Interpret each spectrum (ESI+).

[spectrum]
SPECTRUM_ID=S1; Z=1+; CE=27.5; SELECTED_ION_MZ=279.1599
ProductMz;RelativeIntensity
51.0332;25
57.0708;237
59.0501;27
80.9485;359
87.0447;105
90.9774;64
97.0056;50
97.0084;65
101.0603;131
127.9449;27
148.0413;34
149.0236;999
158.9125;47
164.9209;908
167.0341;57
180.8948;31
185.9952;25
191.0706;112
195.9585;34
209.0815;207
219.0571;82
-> Ion formula probably C16H23O4+. This scan alone may not settle the call. The spectrum may be mixed. RT 33.3 min.
Structure candidates for C16H22O4 [M+H]+, most likely first: 7% Diisobutyl phthalate, CC(C)COC(=O)c1ccccc1C(=O)OCC(C)C; 3% O=C1CCC2(CC1)OOC1(O2)C2CC3CC(C2)CC1C3; 90% other
Fragment ions: 57.0708 C4H9+; 87.0447 C4H7O2+; 101.0603 C5H9O2+; 149.0236 C8H5O3+; 167.0341 C8H7O4+; 191.0706 C11H11O3+ loss of C5H12O; 209.0815 C11H13O4+ loss of C5H10

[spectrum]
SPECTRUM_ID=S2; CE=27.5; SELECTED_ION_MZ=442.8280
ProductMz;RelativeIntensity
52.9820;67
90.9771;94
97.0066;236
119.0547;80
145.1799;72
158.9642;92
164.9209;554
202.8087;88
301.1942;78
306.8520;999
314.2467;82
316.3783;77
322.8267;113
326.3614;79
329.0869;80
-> Likely inorganic or metal-containing ion. RT 33.3 min.

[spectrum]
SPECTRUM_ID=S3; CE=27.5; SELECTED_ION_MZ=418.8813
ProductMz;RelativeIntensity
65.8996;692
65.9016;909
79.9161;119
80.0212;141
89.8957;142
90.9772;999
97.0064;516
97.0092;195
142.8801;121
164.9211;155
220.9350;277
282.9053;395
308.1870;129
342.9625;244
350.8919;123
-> Likely inorganic or metal-containing ion. RT 33.3 min.

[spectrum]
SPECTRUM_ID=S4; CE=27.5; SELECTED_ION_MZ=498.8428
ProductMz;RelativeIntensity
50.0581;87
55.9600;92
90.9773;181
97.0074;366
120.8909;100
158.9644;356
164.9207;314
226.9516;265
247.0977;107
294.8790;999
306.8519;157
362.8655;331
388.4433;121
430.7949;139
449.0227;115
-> Likely inorganic or metal-containing ion. RT 33.3 min.

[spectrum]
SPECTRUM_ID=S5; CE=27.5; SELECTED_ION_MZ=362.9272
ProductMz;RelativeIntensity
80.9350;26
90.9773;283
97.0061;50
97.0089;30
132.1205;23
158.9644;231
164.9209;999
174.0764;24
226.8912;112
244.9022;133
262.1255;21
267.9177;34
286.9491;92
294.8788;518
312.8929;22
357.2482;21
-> Likely inorganic or metal-containing ion. The spectrum may be mixed. RT 33.3 min.

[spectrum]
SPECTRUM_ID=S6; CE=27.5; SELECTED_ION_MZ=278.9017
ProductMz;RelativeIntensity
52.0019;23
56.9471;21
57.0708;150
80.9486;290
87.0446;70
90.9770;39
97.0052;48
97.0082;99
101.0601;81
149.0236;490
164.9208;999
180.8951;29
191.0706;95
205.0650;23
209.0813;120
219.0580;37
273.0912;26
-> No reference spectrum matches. No formula scored well. The spectrum may be mixed. RT 33.3 min.

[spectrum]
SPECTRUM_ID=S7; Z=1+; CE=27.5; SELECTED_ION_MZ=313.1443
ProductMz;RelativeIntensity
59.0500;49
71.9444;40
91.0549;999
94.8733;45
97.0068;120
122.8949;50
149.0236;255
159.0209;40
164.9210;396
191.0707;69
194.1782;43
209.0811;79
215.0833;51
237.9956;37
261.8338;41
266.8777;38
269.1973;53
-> Likely Benzyl butyl phthalate, CCCCOC(=O)c1ccccc1C(=O)OCc1ccccc1 or a close isomer (C19H20O4, [M+H]+). Likely class: Benzene and substituted derivatives. This scan alone may not settle the call. RT 33.3 min.
Structure candidates for C19H20O4 [M+H]+, most likely first: 77% Benzyl butyl phthalate, CCCCOC(=O)c1ccccc1C(=O)OCc1ccccc1; 23% other
Fragment ions: 59.0500 C3H7O+; 91.0549 C7H7+; 149.0236 C8H5O3+; 191.0707 C11H11O3+; 209.0811 C11H13O4+

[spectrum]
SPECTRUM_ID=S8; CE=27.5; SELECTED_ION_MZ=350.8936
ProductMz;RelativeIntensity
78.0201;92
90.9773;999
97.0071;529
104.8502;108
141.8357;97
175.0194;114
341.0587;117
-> Likely inorganic or metal-containing ion. This scan alone may not settle the call. RT 33.3 min.

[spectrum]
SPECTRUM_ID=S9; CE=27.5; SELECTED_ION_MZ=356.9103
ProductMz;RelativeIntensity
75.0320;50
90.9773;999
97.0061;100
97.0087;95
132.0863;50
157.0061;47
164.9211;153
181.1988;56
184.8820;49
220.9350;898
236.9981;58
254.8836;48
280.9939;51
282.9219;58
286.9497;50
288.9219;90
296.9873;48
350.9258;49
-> Likely inorganic or metal-containing ion. This scan alone may not settle the call. RT 33.3 min.

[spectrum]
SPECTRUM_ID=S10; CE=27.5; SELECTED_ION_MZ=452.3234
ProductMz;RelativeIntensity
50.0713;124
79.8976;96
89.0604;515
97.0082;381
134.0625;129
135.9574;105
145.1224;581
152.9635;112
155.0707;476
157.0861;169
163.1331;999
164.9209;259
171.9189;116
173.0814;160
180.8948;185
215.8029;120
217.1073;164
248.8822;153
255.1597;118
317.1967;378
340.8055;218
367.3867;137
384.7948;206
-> [M+NH4]+ of C22H42O8; best candidate, uncertain: Bis[2-(2-butoxyethoxy)ethyl] hexandioate, CCCCOCCOCCOC(=O)CCCCC(=O)OCCOCCOCCCC. This scan alone may not settle the call. RT 33.3 min.
Structure candidates for C22H42O8 [M+NH4]+, most likely first: 66% Bis[2-(2-butoxyethoxy)ethyl] hexandioate, CCCCOCCOCCOC(=O)CCCCC(=O)OCCOCCOCCCC; 34% other
Fragment ions: 89.0604 C4H9O2+; 145.1224 C8H17O2+; 155.0707 C8H11O3+; 157.0861 C8H13O3+; 163.1331 C8H19O3+; 173.0814 C8H13O4+; 217.1073 C10H17O5+

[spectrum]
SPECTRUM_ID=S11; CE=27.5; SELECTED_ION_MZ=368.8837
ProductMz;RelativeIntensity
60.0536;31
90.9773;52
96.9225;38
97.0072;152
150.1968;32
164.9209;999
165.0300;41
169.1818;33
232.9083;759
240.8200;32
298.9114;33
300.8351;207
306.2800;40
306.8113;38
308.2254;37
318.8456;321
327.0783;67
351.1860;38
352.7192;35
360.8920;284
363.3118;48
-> Likely inorganic or metal-containing ion. The spectrum may be mixed. RT 33.2 min.

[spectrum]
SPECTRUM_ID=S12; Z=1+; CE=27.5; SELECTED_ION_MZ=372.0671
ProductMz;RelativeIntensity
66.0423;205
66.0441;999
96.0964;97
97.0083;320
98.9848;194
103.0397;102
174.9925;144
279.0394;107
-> Likely inorganic or metal-containing ion. This scan alone may not settle the call. RT 33.3 min.

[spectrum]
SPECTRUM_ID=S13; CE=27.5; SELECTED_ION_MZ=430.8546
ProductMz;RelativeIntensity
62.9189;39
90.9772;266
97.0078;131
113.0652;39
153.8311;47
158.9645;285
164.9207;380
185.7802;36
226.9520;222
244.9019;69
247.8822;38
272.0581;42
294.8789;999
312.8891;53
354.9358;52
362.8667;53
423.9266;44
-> Likely inorganic or metal-containing ion. RT 33.2 min.

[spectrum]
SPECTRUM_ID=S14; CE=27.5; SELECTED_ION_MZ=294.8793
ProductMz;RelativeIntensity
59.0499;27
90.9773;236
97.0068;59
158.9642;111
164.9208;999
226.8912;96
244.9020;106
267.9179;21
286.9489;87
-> Likely inorganic or metal-containing ion. RT 33.2 min.

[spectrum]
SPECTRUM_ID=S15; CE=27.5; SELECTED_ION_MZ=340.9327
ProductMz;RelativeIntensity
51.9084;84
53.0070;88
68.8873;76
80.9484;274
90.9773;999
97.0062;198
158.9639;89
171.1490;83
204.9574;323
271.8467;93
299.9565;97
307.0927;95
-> Likely inorganic or metal-containing ion. RT 33.3 min.

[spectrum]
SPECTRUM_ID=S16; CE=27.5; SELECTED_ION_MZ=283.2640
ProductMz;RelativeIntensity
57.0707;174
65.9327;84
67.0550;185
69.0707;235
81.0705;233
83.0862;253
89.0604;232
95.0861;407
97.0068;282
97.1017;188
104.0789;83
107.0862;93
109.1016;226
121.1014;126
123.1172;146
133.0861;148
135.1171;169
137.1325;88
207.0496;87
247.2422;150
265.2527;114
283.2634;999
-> C18H35O2+; most likely C18H34O2 as [M+H]+. No structure assigned. RT 33.3 min.
Fragment ions: 57.0707 C4H9+; 67.0550 C5H7+; 69.0707 C5H9+; 81.0705 C6H9+; 83.0862 C6H11+; 95.0861 C7H11+; 97.1017 C7H13+; 107.0862 C8H11+; 109.1016 C8H13+; 121.1014 C9H13+; 123.1172 C9H15+; 135.1171 C10H15+; 137.1325 C10H17+; 247.2422 C18H31+ loss of 2 H2O; 265.2527 C18H33O+ loss of H2O; 283.2634 C18H35O2+ (precursor)

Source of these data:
Mass spectrometer: Thermo Q Exactive Orbitrap
Method: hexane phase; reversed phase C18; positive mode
Run type: blank
Project: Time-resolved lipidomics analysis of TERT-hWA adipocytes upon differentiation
